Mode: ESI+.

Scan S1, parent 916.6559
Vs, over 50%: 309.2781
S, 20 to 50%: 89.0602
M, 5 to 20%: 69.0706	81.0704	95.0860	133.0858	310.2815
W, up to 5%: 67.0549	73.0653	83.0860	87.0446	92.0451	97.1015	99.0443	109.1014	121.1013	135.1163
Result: Tentative composition C46H94NO16+. Elutes at 19.9 min.

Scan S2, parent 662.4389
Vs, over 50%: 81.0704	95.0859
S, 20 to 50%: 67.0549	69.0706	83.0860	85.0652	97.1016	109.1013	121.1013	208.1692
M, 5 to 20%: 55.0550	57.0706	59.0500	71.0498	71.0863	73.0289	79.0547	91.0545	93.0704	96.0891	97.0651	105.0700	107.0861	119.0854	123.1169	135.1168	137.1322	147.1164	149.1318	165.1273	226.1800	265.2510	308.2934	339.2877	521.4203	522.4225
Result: Tentative composition C34H65NO9P+. Elutes at 20.0 min.

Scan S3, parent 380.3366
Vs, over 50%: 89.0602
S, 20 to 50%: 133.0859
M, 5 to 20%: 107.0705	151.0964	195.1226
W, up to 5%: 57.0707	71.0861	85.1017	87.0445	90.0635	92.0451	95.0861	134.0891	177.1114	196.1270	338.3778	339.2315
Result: [M+NH4]+ of C20H42O5; a weak lead is 3,6,9,12-Tetraoxatetracosan-1-ol, CCCCCCCCCCCCOCCOCCOCCOCCO or something close to it. Likely class: Organooxygen compounds. Elutes at 20.0 min.
Chance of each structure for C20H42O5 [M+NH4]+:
  68% 3,6,9,12-Tetraoxatetracosan-1-ol, CCCCCCCCCCCCOCCOCCOCCOCCO
  9% 2-[2-[2-(2-dodecan-2-yloxyethoxy)ethoxy]ethoxy]ethanol, CCCCCCCCCCC(C)OCCOCCOCCOCCO
  6% 2-[2-[2-(2-dodecan-3-yloxyethoxy)ethoxy]ethoxy]ethanol, CCCCCCCCCC(CC)OCCOCCOCCOCCO
  17% none of these

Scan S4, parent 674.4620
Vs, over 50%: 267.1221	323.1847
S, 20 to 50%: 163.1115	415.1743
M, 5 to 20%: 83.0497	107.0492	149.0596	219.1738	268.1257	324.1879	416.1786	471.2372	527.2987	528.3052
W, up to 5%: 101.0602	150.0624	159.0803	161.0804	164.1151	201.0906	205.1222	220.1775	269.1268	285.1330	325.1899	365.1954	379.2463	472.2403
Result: By mass alone: 107.0492 C7H7O+, 83.0497 C5H7O+. Formula: undetermined. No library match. Elutes at 20.0 min.

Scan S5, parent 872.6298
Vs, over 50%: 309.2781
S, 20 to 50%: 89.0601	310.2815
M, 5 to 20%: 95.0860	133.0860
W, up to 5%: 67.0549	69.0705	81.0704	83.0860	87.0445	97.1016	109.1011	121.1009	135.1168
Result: Likely formula C44H86O15 ([M+NH4]+, ion C44H90NO15+). Elutes at 20.0 min.

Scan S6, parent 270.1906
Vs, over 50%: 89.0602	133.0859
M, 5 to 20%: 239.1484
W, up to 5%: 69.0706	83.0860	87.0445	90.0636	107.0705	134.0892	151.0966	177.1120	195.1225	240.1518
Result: Losses from the precursor: CH5N to 239.1484. [M+NH4]+ of C11H24O6; a weak lead is 2,5,8,11,14-Pentaoxahexadecan-16-ol, COCCOCCOCCOCCOCCO or something close to it. Likely class: Organooxygen compounds. Elutes at 20.0 min.
Chance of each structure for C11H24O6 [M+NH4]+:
  41% 2,5,8,11,14-Pentaoxahexadecan-16-ol, COCCOCCOCCOCCOCCO
  59% none of these

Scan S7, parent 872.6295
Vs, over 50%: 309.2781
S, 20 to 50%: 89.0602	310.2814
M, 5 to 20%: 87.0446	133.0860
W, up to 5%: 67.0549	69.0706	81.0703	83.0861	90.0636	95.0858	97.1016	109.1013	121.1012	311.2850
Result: Likely formula C44H86O15 ([M+NH4]+, ion C44H90NO15+). Elutes at 20.0 min.

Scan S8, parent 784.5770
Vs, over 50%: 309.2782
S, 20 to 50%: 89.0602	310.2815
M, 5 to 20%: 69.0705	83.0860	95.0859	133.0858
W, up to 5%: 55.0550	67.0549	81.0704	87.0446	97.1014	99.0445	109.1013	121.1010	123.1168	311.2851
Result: Likely formula C40H78O13 ([M+NH4]+, ion C40H82NO13+). Elutes at 20.0 min.

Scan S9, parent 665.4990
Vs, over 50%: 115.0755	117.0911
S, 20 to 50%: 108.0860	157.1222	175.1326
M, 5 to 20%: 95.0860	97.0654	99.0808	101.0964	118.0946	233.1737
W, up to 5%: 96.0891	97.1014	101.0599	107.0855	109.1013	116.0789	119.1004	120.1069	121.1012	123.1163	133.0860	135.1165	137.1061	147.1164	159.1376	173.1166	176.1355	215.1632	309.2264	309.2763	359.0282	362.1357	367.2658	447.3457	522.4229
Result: By mass alone: 117.0911 C6H13O2+, 115.0755 C6H11O2+, 101.0964 C6H13O+, 99.0808 C6H11O+, 97.0654 C6H9O+, 95.0860 C7H11+. Formula: undetermined. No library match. Elutes at 20.0 min.

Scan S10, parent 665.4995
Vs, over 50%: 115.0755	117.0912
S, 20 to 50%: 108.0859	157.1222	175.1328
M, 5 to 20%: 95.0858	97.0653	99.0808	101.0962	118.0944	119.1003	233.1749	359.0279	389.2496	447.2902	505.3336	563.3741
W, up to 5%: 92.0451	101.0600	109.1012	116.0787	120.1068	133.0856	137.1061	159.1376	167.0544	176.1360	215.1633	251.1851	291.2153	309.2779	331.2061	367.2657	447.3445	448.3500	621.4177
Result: By mass alone: 117.0912 C6H13O2+, 115.0755 C6H11O2+, 101.0962 C6H13O+, 99.0808 C6H11O+, 97.0653 C6H9O+, 95.0858 C7H11+. Formula: undetermined. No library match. Elutes at 20.1 min.

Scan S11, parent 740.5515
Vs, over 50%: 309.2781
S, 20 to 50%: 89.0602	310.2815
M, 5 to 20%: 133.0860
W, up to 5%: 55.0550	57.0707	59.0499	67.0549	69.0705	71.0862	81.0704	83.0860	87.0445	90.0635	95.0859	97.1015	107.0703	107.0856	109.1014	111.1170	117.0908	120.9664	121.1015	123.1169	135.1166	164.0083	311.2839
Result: Likely formula C38H74O12 ([M+NH4]+, ion C38H78NO12+). Elutes at 20.1 min.

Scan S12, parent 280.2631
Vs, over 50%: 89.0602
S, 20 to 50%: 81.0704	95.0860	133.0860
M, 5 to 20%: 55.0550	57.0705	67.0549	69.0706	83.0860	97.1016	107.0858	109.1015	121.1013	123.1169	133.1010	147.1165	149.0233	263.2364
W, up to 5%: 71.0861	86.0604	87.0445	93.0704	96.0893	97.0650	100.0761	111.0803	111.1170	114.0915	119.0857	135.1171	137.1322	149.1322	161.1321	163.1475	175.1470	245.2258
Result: Tentative composition C18H34NO+. Some main peaks are unassigned, so the spectrum may be mixed. Elutes at 20.1 min.

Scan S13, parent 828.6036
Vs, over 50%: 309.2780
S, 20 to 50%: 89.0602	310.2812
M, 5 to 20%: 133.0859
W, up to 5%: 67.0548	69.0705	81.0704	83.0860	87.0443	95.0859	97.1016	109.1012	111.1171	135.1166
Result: The ion is C42H86NO14+. Elutes at 20.1 min.

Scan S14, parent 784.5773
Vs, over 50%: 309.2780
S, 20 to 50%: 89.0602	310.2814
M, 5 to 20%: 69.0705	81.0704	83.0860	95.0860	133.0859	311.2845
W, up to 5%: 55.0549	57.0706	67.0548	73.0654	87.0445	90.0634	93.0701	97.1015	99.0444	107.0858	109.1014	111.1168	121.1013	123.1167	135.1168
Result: Likely formula C40H78O13 ([M+NH4]+, ion C40H82NO13+). Elutes at 20.1 min.

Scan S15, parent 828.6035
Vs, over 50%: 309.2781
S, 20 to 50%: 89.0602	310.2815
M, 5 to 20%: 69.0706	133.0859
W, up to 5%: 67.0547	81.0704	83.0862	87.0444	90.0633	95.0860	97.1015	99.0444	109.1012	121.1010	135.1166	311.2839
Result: The ion is C42H86NO14+. Elutes at 20.1 min.

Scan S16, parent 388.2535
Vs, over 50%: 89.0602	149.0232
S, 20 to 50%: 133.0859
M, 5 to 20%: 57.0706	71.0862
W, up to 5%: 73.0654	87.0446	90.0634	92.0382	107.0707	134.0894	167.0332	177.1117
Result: Likely Octaethylene glycol, OCCOCCOCCOCCOCCOCCOCCOCCO or a close isomer (C16H34O9, [M+NH4]+). Elutes at 20.1 min.
Chance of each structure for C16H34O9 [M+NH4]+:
  34% Octaethylene glycol, OCCOCCOCCOCCOCCOCCOCCOCCO
  66% none of these

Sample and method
Organism or sample type: Theonella swinhoei
Acquired on: Q Exactive
Preparation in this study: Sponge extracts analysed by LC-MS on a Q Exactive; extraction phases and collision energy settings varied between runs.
Study: Theonella swinhoei (white chemotype)
